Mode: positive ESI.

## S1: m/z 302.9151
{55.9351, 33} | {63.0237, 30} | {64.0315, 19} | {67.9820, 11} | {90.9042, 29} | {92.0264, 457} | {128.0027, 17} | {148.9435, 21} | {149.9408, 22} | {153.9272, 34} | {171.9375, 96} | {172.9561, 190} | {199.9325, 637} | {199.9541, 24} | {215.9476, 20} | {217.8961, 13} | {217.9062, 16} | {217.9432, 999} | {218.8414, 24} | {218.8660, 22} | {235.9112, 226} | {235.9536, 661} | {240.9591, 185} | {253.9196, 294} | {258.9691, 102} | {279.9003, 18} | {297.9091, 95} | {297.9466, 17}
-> Likely inorganic or metal-containing ion. It comes off at 8.7 min.

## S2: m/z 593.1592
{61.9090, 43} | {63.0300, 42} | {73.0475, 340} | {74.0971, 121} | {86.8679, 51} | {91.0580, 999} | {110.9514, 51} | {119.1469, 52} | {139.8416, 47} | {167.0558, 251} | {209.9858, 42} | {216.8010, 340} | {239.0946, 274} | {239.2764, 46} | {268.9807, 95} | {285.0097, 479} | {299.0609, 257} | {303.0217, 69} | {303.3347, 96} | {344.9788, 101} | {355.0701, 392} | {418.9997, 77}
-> Likely siloxane background ion. It comes off at 8.8 min.

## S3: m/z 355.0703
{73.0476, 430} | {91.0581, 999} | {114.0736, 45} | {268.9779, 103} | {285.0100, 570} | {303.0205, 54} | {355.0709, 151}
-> Likely siloxane background ion. It comes off at 8.8 min.

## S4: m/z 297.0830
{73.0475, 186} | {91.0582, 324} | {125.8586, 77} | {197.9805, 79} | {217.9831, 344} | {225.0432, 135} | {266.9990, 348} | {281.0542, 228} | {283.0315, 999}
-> Probably not a sample metabolite as such: iron adduct ion, FeC10H25O4S+. It comes off at 8.8 min.

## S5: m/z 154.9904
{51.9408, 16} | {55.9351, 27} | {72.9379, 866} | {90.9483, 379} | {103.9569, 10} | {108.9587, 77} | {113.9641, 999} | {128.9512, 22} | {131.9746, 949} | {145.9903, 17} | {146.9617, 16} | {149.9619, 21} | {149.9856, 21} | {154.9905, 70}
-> Likely inorganic or metal-containing ion. It comes off at 8.7 min.

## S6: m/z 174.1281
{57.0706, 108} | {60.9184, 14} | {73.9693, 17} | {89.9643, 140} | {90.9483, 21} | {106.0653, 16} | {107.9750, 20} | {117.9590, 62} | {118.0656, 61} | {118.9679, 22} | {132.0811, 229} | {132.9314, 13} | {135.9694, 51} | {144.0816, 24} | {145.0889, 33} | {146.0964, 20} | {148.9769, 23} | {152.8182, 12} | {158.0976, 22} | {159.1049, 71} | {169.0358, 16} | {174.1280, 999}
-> Likely 2,2,4-Trimethyl-1,2-dihydroquinoline, CC1=CC(C)(C)Nc2ccccc21 (C12H15N, [M+H]+). It comes off at 8.7 min.
Peak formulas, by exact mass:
  m/z 174.1280 C12H16N+ precursor
  m/z 159.1049 C11H13N+•
  m/z 158.0976 C11H12N+ (loss of CH4)
  m/z 146.0964 C10H12N+ (loss of C2H4)
  m/z 145.0889 C10H11N+•
  m/z 144.0816 C10H10N+ (loss of C2H6)
  m/z 132.0811 C9H10N+ (loss of C3H6)
  m/z 118.0656 C8H8N+ (loss of C4H8)
  m/z 106.0653 C7H8N+ (loss of C5H8)
  m/z 57.0706 C4H9+ (loss of C8H7N)
Chance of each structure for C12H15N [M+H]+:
  2,2,4-Trimethyl-1,2-dihydroquinoline, CC1=CC(C)(C)Nc2ccccc21: 73%
  3-tert-butyl-1H-indole, CC(C)(C)c1c[nH]c2ccccc12: 6%
  2-tert-butyl-3H-indole, CC(C)(C)C1=Nc2ccccc2C1: 4%
  not listed: 17%

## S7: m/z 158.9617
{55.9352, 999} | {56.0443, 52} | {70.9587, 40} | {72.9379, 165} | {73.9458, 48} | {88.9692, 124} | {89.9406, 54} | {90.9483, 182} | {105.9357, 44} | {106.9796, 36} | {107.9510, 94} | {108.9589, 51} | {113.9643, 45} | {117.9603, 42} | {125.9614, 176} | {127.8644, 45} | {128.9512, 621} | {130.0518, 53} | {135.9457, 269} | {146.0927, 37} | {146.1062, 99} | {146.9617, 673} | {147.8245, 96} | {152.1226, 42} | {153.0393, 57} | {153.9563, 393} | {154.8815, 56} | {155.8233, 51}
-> Likely inorganic or metal-containing ion. It comes off at 8.8 min.

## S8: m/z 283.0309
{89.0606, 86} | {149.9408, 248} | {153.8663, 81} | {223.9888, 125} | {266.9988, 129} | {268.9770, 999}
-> Likely inorganic or metal-containing ion. A better scan would help confirm this. It comes off at 8.7 min.

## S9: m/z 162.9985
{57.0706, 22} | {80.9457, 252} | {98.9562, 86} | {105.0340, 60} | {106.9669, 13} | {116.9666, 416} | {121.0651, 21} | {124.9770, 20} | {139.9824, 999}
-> Likely inorganic or metal-containing ion. It comes off at 8.7 min.

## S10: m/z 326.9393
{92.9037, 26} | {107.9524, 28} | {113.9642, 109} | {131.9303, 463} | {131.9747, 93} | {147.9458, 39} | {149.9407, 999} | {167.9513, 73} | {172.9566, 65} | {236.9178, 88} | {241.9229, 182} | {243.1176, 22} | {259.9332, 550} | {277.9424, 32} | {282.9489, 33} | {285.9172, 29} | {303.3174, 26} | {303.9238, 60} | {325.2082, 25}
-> Likely inorganic or metal-containing ion. It comes off at 8.9 min.

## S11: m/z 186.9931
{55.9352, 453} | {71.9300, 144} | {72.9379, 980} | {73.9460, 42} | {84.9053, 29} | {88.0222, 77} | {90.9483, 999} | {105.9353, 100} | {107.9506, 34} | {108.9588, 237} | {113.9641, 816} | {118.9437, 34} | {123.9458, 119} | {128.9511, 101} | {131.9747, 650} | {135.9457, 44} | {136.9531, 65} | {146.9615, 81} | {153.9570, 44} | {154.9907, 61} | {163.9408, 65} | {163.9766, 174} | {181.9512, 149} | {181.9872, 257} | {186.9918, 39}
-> Likely inorganic or metal-containing ion. It comes off at 8.7 min.

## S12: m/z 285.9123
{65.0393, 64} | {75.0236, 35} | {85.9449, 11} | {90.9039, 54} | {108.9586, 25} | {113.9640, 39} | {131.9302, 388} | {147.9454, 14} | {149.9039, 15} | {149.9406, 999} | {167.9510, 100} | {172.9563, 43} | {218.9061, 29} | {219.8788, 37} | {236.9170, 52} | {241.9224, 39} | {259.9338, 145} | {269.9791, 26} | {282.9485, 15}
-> Likely inorganic or metal-containing ion. It comes off at 8.7 min.

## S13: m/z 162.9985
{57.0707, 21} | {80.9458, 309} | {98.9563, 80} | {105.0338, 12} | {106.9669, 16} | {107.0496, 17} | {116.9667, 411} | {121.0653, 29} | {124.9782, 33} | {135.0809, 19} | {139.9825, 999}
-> Likely inorganic or metal-containing ion. It comes off at 8.8 min.

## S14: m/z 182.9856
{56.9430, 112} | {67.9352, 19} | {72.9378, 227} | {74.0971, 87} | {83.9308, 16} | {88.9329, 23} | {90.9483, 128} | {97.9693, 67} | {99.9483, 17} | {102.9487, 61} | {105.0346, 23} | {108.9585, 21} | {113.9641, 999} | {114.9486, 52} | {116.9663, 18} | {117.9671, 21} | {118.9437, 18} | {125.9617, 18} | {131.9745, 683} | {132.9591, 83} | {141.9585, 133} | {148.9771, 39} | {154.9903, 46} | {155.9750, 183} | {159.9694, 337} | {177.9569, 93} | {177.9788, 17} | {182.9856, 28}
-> Likely inorganic or metal-containing ion. It comes off at 8.7 min.

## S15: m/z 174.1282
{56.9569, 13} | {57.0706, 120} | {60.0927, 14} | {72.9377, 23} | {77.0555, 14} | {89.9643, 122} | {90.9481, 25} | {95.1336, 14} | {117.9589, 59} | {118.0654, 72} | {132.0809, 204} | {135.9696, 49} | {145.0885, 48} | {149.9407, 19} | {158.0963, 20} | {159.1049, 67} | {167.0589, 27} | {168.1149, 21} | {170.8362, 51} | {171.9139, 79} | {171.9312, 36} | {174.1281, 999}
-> Likely 2,2,4-Trimethyl-1,2-dihydroquinoline, CC1=CC(C)(C)Nc2ccccc21 (C12H15N, [M+H]+). It comes off at 8.8 min.
Peak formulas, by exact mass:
  m/z 174.1281 C12H16N+ precursor
  m/z 159.1049 C11H13N+•
  m/z 158.0963 C11H12N+ (loss of CH4)
  m/z 145.0885 C10H11N+•
  m/z 132.0809 C9H10N+ (loss of C3H6)
  m/z 118.0654 C8H8N+ (loss of C4H8)
  m/z 57.0706 C4H9+ (loss of C8H7N)
Chance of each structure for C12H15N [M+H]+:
  2,2,4-Trimethyl-1,2-dihydroquinoline, CC1=CC(C)(C)Nc2ccccc21: 71%
  3-tert-butyl-1H-indole, CC(C)(C)c1c[nH]c2ccccc12: 6%
  2-tert-butyl-3H-indole, CC(C)(C)C1=Nc2ccccc2C1: 4%
  not listed: 19%

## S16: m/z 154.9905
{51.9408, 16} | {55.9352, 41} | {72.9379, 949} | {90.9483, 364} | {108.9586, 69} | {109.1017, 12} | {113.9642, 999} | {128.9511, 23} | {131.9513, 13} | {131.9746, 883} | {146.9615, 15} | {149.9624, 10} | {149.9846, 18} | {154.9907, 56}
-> Likely inorganic or metal-containing ion. It comes off at 8.8 min.

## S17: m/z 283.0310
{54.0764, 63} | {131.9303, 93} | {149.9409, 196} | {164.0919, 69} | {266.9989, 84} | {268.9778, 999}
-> Likely inorganic or metal-containing ion. A better scan would help confirm this. It comes off at 8.8 min.

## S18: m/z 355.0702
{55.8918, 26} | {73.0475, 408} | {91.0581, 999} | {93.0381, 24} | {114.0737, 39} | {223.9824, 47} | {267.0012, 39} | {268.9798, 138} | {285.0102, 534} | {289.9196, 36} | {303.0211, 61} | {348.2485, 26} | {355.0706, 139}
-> Likely siloxane background ion. It comes off at 8.7 min.

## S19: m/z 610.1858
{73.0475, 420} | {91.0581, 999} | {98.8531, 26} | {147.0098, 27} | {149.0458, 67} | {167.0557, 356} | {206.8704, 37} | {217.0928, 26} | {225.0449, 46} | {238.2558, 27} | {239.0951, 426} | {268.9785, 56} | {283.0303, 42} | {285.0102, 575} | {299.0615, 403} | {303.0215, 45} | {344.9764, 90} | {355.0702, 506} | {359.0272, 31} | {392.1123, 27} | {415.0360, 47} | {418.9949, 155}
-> Likely siloxane background ion. It comes off at 8.8 min.

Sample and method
Instrument: Q Exactive HF
Study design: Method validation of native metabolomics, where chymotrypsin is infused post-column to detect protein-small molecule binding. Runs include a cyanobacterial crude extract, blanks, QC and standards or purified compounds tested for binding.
Preparation in this study: Methanol extract or standards injected on Kinetex C18 micro-flow column (150x1 mm) with water/acetonitrile 0.1% formic acid gradient; post-column ammonium acetate make-up and chymotrypsin infusion; Q Exactive HF, positive mode.
Run type: standard
Data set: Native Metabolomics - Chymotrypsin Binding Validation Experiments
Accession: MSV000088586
